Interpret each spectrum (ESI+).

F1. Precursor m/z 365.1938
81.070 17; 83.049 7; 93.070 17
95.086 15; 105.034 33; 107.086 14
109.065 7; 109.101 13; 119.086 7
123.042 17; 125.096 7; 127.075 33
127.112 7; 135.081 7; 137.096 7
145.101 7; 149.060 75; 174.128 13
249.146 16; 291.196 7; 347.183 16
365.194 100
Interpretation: Ion formula probably C18H30NaO6+. Observed at 5.1 min.
Peak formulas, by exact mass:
  365.194 C18H30NaO6+ precursor
  347.183 C18H28NaO5+ (H2O lost)
  291.196 C18H27O3+ (H3NaO3 lost)
  249.146 C13H22NaO3+
  149.060 C9H9O2+
  145.101 C11H13+
  137.096 C9H13O+
  135.081 C9H11O+
  127.112 C8H15O+
  127.075 C7H11O2+
  125.096 C8H13O+
  123.042 C5H8NaO2+
  119.086 C9H11+
  109.101 C8H13+
  109.065 C7H9O+
  107.086 C8H11+
  105.034 C7H5O+
  95.086 C7H11+
  93.070 C7H9+
  83.049 C5H7O+
  81.070 C6H9+

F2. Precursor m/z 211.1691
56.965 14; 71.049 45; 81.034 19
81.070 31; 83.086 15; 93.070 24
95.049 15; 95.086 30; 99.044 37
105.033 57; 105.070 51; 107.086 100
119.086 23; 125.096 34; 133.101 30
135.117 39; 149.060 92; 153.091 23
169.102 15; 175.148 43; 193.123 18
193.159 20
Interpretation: Ion C13H23O2+, likely [M+H]+ of C13H22O2; structure open. Observed at 5.0 min.
Peak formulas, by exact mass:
  193.159 C13H21O+ (H2O lost)
  175.148 C13H19+ (2 H2O lost)
  153.091 C9H13O2+ (C4H10 lost)
  135.117 C10H15+ (C3H8O2 lost)
  133.101 C10H13+ (C3H10O2 lost)
  125.096 C8H13O+ (C5H10O lost)
  107.086 C8H11+
  105.070 C8H9+
  99.044 C5H7O2+
  95.086 C7H11+
  95.049 C6H7O+
  93.070 C7H9+
  83.086 C6H11+
  81.070 C6H9+
  81.034 C5H5O+
  71.049 C4H7O+

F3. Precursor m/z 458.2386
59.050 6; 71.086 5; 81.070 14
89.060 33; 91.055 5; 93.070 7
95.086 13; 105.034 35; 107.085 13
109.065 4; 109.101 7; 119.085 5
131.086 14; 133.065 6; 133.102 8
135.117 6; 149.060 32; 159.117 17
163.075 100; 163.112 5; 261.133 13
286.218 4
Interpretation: Ion C22H36NO9+, likely [M+NH4]+ of C22H32O9; structure open. Observed at 5.1 min.
Peak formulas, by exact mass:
  261.133 C12H21O6+
  163.112 C11H15O+
  163.075 C10H11O2+
  159.117 C12H15+
  149.060 C9H9O2+
  135.117 C10H15+
  133.102 C10H13+
  133.065 C9H9O+
  131.086 C10H11+
  119.085 C9H11+
  109.101 C8H13+
  109.065 C7H9O+
  107.085 C8H11+
  105.034 C7H5O+
  95.086 C7H11+
  93.070 C7H9+
  91.055 C7H7+
  89.060 C4H9O2+
  81.070 C6H9+
  71.086 C5H11+
  59.050 C3H7O+

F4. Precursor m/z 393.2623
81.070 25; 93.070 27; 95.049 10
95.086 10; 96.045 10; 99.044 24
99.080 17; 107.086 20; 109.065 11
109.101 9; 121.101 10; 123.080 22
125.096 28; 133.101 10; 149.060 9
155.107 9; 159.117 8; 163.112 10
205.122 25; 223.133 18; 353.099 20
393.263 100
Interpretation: Ion formula C23H37O5+; adduct and structure open. This scan alone may not settle the call. Observed at 5.0 min.
Peak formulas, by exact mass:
  393.263 C23H37O5+ precursor
  223.133 C13H19O3+
  205.122 C13H17O2+
  163.112 C11H15O+
  159.117 C12H15+
  155.107 C9H15O2+
  149.060 C9H9O2+
  133.101 C10H13+
  125.096 C8H13O+
  123.080 C8H11O+
  121.101 C9H13+
  109.101 C8H13+
  109.065 C7H9O+
  107.086 C8H11+
  99.080 C6H11O+
  99.044 C5H7O2+
  95.086 C7H11+
  95.049 C6H7O+
  93.070 C7H9+
  81.070 C6H9+

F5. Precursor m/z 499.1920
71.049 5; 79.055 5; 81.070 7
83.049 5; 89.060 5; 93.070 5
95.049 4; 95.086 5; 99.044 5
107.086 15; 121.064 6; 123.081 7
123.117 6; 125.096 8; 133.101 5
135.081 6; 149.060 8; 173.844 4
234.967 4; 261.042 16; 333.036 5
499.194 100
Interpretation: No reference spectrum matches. Formula candidates: C22H31N2O11+ (score 0.62, explains 92%). The first would be C22H30N2O11 as [M+H]+. If C22H31N2O11+: assigned ions: 149.060 C9H9O2+, 135.081 C9H11O+, 133.101 C10H13+, 125.096 C8H13O+, 123.117 C9H15+, 123.081 C8H11O+, 121.064 C8H9O+, 107.086 C8H11+, 99.044 C5H7O2+, 95.086 C7H11+, 95.049 C6H7O+, 93.070 C7H9+, 89.060 C4H9O2+, 83.049 C5H7O+, 81.070 C6H9+, 79.055 C6H7+, 71.049 C4H7O+. Observed at 5.1 min.

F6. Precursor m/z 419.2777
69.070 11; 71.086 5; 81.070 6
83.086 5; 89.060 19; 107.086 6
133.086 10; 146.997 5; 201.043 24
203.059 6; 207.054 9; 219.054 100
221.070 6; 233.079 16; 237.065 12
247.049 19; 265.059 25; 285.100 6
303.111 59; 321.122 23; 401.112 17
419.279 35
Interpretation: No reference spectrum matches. Formula: undetermined. Small ions: 133.086 C6H13O3+, 107.086 C8H11+, 89.060 C4H9O2+, 83.086 C6H11+, 81.070 C6H9+, 71.086 C5H11+, 69.070 C5H9+. Possible markers: 89.060 (polyethylene glycol unit). Observed at 5.2 min.

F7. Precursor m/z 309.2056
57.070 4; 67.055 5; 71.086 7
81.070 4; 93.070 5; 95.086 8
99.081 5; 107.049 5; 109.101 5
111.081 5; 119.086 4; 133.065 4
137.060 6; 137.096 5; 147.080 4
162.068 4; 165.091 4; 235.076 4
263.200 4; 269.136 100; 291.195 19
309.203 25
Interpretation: Ion formula C18H29O4+; adduct and structure open. This scan alone may not settle the call. Some main peaks are unassigned, so the spectrum may be mixed. Observed at 5.1 min.

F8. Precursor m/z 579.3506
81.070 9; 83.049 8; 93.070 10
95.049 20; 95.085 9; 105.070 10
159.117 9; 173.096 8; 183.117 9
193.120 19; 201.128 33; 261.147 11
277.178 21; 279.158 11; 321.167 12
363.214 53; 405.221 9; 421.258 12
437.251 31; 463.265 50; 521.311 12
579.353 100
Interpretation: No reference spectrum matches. Formula: undetermined. Small ions: 159.117 C12H15+, 105.070 C8H9+, 95.085 C7H11+, 95.049 C6H7O+, 93.070 C7H9+, 83.049 C5H7O+, 81.070 C6H9+. Observed at 5.0 min.

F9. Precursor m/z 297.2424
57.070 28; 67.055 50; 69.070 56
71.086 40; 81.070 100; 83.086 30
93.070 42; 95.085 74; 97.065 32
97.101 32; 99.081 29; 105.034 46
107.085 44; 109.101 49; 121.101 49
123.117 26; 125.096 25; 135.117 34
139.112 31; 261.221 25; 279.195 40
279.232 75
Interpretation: Likely the lipid FA 18:2;O (C18H32O3, [M+H]+). Observed at 5.1 min.
Peak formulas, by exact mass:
  279.232 C18H31O2+ (H2O lost)
  261.221 C18H29O+ (2 H2O lost)
  139.112 C9H15O+
  135.117 C10H15+
  125.096 C8H13O+
  123.117 C9H15+
  121.101 C9H13+
  109.101 C8H13+
  107.085 C8H11+
  105.034 C7H5O+
  99.081 C6H11O+
  97.101 C7H13+
  97.065 C6H9O+
  95.085 C7H11+
  93.070 C7H9+
  83.086 C6H11+
  81.070 C6H9+
  71.086 C5H11+
  69.070 C5H9+
  67.055 C5H7+
  57.070 C4H9+

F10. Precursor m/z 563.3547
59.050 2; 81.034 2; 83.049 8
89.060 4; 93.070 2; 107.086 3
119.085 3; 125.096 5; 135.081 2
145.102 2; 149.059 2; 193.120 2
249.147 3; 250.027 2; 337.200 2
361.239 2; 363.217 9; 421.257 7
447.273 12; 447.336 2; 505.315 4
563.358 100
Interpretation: Ion formula probably C30H52NaO8+. Observed at 5.1 min.
Peak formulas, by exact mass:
  563.358 C30H52NaO8+ precursor
  447.273 C24H40NaO6+
  421.257 C22H38NaO6+
  363.217 C21H31O5+
  361.239 C22H33O4+
  249.147 C13H22NaO3+
  193.120 C10H18NaO2+
  149.059 C9H9O2+
  145.102 C11H13+
  135.081 C9H11O+
  125.096 C8H13O+
  119.085 C9H11+
  107.086 C8H11+
  93.070 C7H9+
  83.049 C5H7O+
  81.034 C5H5O+
  59.050 C3H7O+

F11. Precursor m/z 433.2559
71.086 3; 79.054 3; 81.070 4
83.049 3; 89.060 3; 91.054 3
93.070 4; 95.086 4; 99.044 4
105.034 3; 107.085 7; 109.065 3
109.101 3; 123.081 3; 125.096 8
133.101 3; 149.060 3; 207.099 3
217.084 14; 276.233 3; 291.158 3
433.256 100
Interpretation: Ion formula probably C23H38NaO6+. Observed at 5.2 min.
Peak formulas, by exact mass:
  433.256 C23H38NaO6+ precursor
  291.158 C15H24NaO4+
  217.084 C11H14NaO3+
  207.099 C10H16NaO3+
  149.060 C9H9O2+
  133.101 C10H13+
  125.096 C8H13O+
  123.081 C8H11O+
  109.101 C8H13+
  109.065 C7H9O+
  107.085 C8H11+
  105.034 C7H5O+
  99.044 C5H7O2+
  95.086 C7H11+
  93.070 C7H9+
  91.054 C7H7+
  83.049 C5H7O+
  81.070 C6H9+
  79.054 C6H7+
  71.086 C5H11+

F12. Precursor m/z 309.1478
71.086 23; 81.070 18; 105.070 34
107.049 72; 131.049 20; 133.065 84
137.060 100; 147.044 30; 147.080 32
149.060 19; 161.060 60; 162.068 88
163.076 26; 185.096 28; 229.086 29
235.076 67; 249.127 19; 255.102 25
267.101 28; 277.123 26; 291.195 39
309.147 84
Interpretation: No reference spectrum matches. Formula candidates: C20H21O3+ (score 0.89, explains 92%). If C20H21O3+: peaks explained: 277.123 C19H17O2+, 267.101 C17H15O3+, 255.102 C16H15O3+, 249.127 C18H17O+, 235.076 C16H11O2+, 229.086 C14H13O3+, 185.096 C13H13O+, 163.076 C10H11O2+, 161.060 C10H9O2+, 149.060 C9H9O2+, 147.080 C10H11O+, 147.044 C9H7O2+, 137.060 C8H9O2+, 133.065 C9H9O+, 131.049 C9H7O+, 107.049 C7H7O+, 105.070 C8H9+, 81.070 C6H9+, 71.086 C5H11+. Precursor loses CH4O to 277.123, C3H6 to 267.101, C2H4O2 to 249.127. Observed at 5.1 min.

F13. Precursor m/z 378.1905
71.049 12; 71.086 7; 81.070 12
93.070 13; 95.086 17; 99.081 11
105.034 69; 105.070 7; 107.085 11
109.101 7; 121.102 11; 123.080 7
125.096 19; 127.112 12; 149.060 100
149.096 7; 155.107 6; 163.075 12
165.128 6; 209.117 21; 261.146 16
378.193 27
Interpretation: Ion C20H28NO6+, likely [M+NH4]+ of C20H24O6; structure open. Observed at 5.1 min.
Peak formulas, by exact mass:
  378.193 C20H28NO6+ precursor
  209.117 C12H17O3+
  165.128 C11H17O+
  163.075 C10H11O2+
  155.107 C9H15O2+
  149.096 C10H13O+
  149.060 C9H9O2+
  127.112 C8H15O+
  125.096 C8H13O+
  123.080 C8H11O+
  121.102 C9H13+
  109.101 C8H13+
  107.085 C8H11+
  105.070 C8H9+
  105.034 C7H5O+
  99.081 C6H11O+
  95.086 C7H11+
  93.070 C7H9+
  81.070 C6H9+
  71.086 C5H11+
  71.049 C4H7O+

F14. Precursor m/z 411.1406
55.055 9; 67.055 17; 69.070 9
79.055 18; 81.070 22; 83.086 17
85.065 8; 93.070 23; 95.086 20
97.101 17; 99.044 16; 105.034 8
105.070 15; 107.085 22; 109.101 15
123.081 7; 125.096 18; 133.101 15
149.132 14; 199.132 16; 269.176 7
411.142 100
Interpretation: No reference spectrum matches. Formula candidates: C16H28O10P+ (score 0.52, explains 100%); C21H24NaO7+ (score 0.25, explains 100%); C18H23N2O9+ (score 0.09, explains 100%). The first would be C16H27O10P as [M+H]+. If C16H28O10P+: fragment formulas: 269.176 C15H25O4+, 199.132 C11H19O3+, 149.132 C11H17+, 133.101 C10H13+, 125.096 C8H13O+, 123.081 C8H11O+, 109.101 C8H13+, 107.085 C8H11+, 105.070 C8H9+, 105.034 C7H5O+, 99.044 C5H7O2+, 97.101 C7H13+, 95.086 C7H11+, 93.070 C7H9+, 85.065 C5H9O+, 83.086 C6H11+, 81.070 C6H9+, 79.055 C6H7+, 69.070 C5H9+, 67.055 C5H7+, 55.055 C4H7+. Observed at 5.0 min.

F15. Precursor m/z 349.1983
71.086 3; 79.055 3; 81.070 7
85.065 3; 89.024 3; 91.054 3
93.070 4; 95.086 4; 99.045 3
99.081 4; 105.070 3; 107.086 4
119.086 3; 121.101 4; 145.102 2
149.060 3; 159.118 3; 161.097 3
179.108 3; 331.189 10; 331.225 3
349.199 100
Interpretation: Ion formula probably C18H30NaO5+. Observed at 5.1 min.
Peak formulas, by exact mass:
  349.199 C18H30NaO5+ precursor
  331.189 C18H28NaO4+ (H2O lost)
  179.108 C11H15O2+
  161.097 C11H13O+
  159.118 C12H15+
  149.060 C9H9O2+
  145.102 C11H13+
  121.101 C9H13+
  119.086 C9H11+
  107.086 C8H11+
  105.070 C8H9+
  99.081 C6H11O+
  99.045 C5H7O2+
  95.086 C7H11+
  93.070 C7H9+
  91.054 C7H7+
  89.024 C3H5O3+
  85.065 C5H9O+
  81.070 C6H9+
  79.055 C6H7+
  71.086 C5H11+

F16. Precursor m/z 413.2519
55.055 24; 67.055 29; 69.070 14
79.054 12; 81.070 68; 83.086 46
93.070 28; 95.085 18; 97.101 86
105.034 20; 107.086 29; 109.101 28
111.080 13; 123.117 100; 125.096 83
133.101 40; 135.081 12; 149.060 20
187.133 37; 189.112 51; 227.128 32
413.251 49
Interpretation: Ion formula probably C22H37O7+. Observed at 5.0 min.
Peak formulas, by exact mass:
  413.251 C22H37O7+ precursor
  227.128 C12H19O4+
  189.112 C9H17O4+
  187.133 C10H19O3+
  149.060 C9H9O2+
  135.081 C9H11O+
  133.101 C10H13+
  125.096 C8H13O+
  123.117 C9H15+
  111.080 C7H11O+
  109.101 C8H13+
  107.086 C8H11+
  105.034 C7H5O+
  97.101 C7H13+
  95.085 C7H11+
  93.070 C7H9+
  83.086 C6H11+
  81.070 C6H9+
  79.054 C6H7+
  69.070 C5H9+
  67.055 C5H7+
  55.055 C4H7+

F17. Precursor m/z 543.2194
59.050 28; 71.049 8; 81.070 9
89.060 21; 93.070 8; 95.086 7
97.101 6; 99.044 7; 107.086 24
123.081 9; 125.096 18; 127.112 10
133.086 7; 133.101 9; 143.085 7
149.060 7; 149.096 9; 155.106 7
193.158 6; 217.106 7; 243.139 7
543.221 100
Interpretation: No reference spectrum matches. Formula candidates: C22H40O13P+ (score 0.65, explains 96%); C27H36NaO10+ (score 0.12, explains 96%). The first would be C22H39O13P as [M+H]+. If C22H40O13P+: peaks explained: 243.139 C16H19O2+, 193.158 C13H21O+, 155.106 C9H15O2+, 149.096 C10H13O+, 149.060 C9H9O2+, 143.085 C11H11+, 133.101 C10H13+, 133.086 C6H13O3+, 127.112 C8H15O+, 125.096 C8H13O+, 123.081 C8H11O+, 107.086 C8H11+, 99.044 C5H7O2+, 97.101 C7H13+, 95.086 C7H11+, 93.070 C7H9+, 89.060 C4H9O2+, 81.070 C6H9+, 71.049 C4H7O+, 59.050 C3H7O+. Observed at 5.1 min.

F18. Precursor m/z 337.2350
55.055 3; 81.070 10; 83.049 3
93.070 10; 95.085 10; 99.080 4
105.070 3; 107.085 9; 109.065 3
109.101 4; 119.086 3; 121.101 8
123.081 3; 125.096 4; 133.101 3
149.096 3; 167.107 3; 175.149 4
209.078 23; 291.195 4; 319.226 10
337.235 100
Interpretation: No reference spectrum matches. Formula candidates: C18H34NaO4+ (score 0.24, explains 96%). Precursor loses H2O to 319.226, C2H6O to 291.195. Small ions: 133.101 C10H13+, 125.096 C8H13O+, 123.081 C8H11O+, 121.101 C9H13+, 119.086 C9H11+, 109.101 C8H13+, 109.065 C7H9O+, 107.085 C8H11+, 105.070 C8H9+, 99.080 C6H11O+, 95.085 C7H11+, 93.070 C7H9+, 83.049 C5H7O+, 81.070 C6H9+, 55.055 C4H7+. Observed at 5.1 min.

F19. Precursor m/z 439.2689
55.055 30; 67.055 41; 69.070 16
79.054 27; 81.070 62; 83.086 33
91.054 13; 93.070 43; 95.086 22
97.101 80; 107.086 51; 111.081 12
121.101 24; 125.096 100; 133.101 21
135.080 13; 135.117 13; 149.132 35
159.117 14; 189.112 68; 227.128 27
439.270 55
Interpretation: Ion formula probably C24H39O7+. Observed at 5.1 min.
Peak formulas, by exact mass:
  439.270 C24H39O7+ precursor
  227.128 C12H19O4+
  189.112 C9H17O4+
  159.117 C12H15+
  149.132 C11H17+
  135.117 C10H15+
  135.080 C9H11O+
  133.101 C10H13+
  125.096 C8H13O+
  121.101 C9H13+
  111.081 C7H11O+
  107.086 C8H11+
  97.101 C7H13+
  95.086 C7H11+
  93.070 C7H9+
  91.054 C7H7+
  83.086 C6H11+
  81.070 C6H9+
  79.054 C6H7+
  69.070 C5H9+
  67.055 C5H7+
  55.055 C4H7+

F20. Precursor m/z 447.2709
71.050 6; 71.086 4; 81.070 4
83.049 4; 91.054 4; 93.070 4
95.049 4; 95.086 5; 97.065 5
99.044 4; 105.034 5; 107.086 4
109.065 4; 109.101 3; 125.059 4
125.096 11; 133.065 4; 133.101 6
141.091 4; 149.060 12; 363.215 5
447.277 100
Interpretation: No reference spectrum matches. Formula candidates: C24H40NaO6+ (score 0.20, explains 100%). Small ions: 141.091 C8H13O2+, 133.101 C10H13+, 125.096 C8H13O+, 109.101 C8H13+, 109.065 C7H9O+, 107.086 C8H11+, 99.044 C5H7O2+, 97.065 C6H9O+, 95.086 C7H11+, 95.049 C6H7O+, 93.070 C7H9+, 91.054 C7H7+, 83.049 C5H7O+, 81.070 C6H9+, 71.086 C5H11+, 71.050 C4H7O+. Possible markers: 91.054 (benzyl or tropylium). Observed at 5.0 min.

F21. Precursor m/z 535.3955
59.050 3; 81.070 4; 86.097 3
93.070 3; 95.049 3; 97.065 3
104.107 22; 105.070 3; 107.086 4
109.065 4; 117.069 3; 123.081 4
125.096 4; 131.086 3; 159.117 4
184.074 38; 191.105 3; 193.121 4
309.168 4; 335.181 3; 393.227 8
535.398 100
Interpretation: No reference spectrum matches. Formula: undetermined. Small ions: 159.117 C12H15+, 131.086 C10H11+, 125.096 C8H13O+, 123.081 C8H11O+, 117.069 C9H9+, 109.065 C7H9O+, 107.086 C8H11+, 105.070 C8H9+, 104.107 C5H14NO+, 97.065 C6H9O+, 95.049 C6H7O+, 93.070 C7H9+, 86.097 C5H12N+, 81.070 C6H9+, 59.050 C3H7O+. Possible markers: 104.107 (choline). Observed at 5.1 min.

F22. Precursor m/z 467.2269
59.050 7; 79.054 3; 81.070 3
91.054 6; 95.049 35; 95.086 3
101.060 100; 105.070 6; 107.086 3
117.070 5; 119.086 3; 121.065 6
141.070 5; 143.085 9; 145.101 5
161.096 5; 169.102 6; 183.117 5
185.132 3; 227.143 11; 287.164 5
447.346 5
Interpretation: Ion C24H35O9+, likely [M+H]+ of C24H34O9; structure open. Observed at 5.0 min.
Peak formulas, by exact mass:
  287.164 C18H23O3+
  227.143 C16H19O+
  183.117 C14H15+
  169.102 C13H13+
  161.096 C11H13O+
  145.101 C11H13+
  143.085 C11H11+
  141.070 C11H9+
  121.065 C8H9O+
  117.070 C9H9+
  105.070 C8H9+
  101.060 C5H9O2+
  95.049 C6H7O+
  91.054 C7H7+
  59.050 C3H7O+

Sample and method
Acquired on: Q Exactive
Run type: blank
Method: C18 RP-UHPLC Q Exactive positive
Dataset: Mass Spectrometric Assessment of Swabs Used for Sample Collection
